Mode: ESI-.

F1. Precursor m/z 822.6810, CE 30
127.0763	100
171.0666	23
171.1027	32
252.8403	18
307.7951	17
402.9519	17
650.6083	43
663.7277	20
No confident formula. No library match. The spectrum may be mixed. Retention 1100 s.

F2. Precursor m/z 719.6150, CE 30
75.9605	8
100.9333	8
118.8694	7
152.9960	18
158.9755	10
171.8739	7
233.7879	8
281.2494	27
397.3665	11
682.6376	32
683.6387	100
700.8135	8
Ion formula C42H85ClNO5-; adduct and structure open. What was isolated is the M+1 isotope of that ion. Retention 1103 s.

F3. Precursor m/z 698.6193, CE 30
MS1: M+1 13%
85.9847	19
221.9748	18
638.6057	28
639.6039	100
Likely inorganic or metal-containing ion. Confidence 0.65. Retention 1072 s.

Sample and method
Species: Caenorhabditis elegans
Instrument: Thermo Orbitrap ID-X Tribrid
Material: whole worms (day 1 adults)
Genotype: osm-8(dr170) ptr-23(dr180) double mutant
Method: negative mode lipidomics, C18
Medium: NGM plates with OP50, 51 mM NaCl
Time: day 1 adult
This injection: sample source: C.Elegans tissue
Dataset: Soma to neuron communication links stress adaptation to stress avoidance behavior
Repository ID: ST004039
